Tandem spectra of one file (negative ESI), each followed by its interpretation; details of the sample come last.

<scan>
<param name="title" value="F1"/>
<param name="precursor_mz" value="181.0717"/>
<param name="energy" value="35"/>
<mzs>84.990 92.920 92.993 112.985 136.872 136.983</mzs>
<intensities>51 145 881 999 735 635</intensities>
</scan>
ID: Tentative composition C6H13O6-. Some main peaks are unassigned, so the spectrum may be mixed. The spectrum may be mixed. RT 12.0 min.

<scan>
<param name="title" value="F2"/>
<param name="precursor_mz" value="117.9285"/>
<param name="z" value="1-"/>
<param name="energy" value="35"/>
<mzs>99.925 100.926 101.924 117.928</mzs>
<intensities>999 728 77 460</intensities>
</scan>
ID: Reads as inorganic or metal-containing ion. Confidence 0.80. RT 12.0 min.

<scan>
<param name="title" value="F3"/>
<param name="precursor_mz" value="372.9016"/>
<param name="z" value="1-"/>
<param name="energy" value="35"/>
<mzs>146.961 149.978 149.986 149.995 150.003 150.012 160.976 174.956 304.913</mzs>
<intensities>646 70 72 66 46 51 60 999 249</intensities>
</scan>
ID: Reads as inorganic or metal-containing ion. Confidence 0.80. RT 12.1 min.

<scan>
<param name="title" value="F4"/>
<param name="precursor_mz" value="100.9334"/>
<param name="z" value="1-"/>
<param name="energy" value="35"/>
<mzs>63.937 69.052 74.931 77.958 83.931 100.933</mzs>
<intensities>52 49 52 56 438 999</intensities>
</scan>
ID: Reads as inorganic or metal-containing ion. Confidence 0.65. RT 12.1 min.

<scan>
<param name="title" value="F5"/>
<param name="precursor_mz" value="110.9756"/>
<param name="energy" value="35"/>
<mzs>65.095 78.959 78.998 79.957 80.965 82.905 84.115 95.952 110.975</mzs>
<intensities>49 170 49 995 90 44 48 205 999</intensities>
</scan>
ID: [M-H]- of CH4O4S, probably Methyl bisulfate, COS(=O)(=O)O. Likely class: Organic sulfuric acids and derivatives. Confidence 0.80. The spectrum may be mixed. RT 12.1 min.
Candidates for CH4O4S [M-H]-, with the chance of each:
  Methyl bisulfate, COS(=O)(=O)O: 80%
  not listed: 20%

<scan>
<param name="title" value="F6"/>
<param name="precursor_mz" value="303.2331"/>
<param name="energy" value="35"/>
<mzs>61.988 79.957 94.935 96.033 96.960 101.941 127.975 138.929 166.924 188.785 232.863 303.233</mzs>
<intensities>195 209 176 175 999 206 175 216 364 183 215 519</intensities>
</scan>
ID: Tentative composition C20H31O2-. Some main peaks are unassigned, so the spectrum may be mixed. RT 12.1 min.

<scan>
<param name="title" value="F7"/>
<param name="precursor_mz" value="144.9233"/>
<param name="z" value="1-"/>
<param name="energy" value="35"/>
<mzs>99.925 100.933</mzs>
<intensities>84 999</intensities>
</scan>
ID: Reads as inorganic or metal-containing ion. Confidence 0.80. RT 12.1 min.

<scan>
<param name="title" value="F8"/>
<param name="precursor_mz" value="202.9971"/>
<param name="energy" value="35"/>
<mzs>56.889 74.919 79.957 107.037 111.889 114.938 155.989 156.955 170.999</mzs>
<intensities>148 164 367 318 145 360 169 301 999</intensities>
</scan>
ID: Reads as multiply charged ion. This ion alone may not settle the call. Confidence 0.90. RT 12.1 min.

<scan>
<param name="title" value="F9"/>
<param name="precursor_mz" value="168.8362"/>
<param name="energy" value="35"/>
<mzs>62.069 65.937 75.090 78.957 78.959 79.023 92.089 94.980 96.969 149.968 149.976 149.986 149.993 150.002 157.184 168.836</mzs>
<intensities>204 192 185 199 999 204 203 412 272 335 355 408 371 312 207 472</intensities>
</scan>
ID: Reads as inorganic or metal-containing ion. This scan alone may not settle the call. Confidence 0.78. RT 12.1 min.

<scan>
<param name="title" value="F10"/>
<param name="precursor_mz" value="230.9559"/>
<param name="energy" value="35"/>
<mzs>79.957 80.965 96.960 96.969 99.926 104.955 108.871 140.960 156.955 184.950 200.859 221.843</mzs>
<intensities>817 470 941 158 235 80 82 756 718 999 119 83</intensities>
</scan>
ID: Reads as inorganic or metal-containing ion. Confidence 0.80. The spectrum may be mixed. RT 12.2 min.

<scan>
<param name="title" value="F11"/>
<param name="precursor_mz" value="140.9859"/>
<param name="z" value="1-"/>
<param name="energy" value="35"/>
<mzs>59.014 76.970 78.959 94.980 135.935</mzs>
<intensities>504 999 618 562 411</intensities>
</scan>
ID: Precursor loses CH2O2 to 94.980, CH2O2 + H2O to 76.970. Tentative composition C2H5O5S-. Confidence 0.51. RT 12.2 min.

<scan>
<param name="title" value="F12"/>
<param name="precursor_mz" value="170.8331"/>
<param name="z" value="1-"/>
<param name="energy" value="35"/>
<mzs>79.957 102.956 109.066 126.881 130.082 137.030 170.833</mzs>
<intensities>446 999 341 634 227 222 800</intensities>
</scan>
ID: Reads as inorganic or metal-containing ion. This scan alone may not settle the call. Confidence 0.78. RT 12.2 min.

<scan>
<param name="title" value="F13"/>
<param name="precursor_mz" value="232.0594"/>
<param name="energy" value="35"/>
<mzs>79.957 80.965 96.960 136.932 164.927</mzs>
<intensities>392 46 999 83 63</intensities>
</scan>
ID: Reads as multiply charged ion. This ion alone may not settle the call. Confidence 0.90. RT 12.2 min.

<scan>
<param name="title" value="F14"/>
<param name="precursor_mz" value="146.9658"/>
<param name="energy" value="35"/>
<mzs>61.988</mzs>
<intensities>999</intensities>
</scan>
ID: Reads as inorganic or metal-containing ion. This scan alone may not settle the call. Confidence 0.77. RT 12.3 min.

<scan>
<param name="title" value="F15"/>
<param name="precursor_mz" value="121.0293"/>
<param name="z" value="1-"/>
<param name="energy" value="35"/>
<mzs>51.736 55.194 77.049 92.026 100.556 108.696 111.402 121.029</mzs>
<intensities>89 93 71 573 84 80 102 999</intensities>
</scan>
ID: Likely formula C7H6O2 ([M-H]-, ion C7H5O2-). Likely class: Organooxygen compounds. This scan alone may not settle the call. Confidence 0.90. RT 12.3 min.
Candidates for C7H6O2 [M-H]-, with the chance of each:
  4-hydroxybenzaldehyde, O=Cc1ccc(O)cc1: 37%
  2-Hydroxybenzaldehyde, O=Cc1ccccc1O: 7%
  3-Hydroxybenzaldehyde, O=Cc1cccc(O)c1: 7%
  not listed: 49%

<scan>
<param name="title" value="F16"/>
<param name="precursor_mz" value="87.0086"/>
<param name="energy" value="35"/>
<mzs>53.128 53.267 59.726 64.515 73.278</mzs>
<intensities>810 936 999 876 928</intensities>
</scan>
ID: Ion formula C3H3O3-; adduct and structure open. Possibly formed in the source. Some main peaks are unassigned, so the spectrum may be mixed. RT 12.3 min.

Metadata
Sample origin: Homo sapiens
Instrument: Thermo Fusion Tribrid Orbitrap
Study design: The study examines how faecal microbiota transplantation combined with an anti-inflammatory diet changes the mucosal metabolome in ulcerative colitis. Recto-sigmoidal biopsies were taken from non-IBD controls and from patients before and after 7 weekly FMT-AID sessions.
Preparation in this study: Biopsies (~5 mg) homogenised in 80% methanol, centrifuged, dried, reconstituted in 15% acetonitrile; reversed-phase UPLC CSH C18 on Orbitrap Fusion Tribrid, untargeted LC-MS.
This injection: treatment: none (non-IBD control); clinical group: non-IBD control; material: colon biopsy; factor: Control
Project: Assessment of the effects of Faecal microbiota transplantation with anti-inflammatory diet (FMT-AID) on mucosal metabolome in patients with ulcerative colitis.
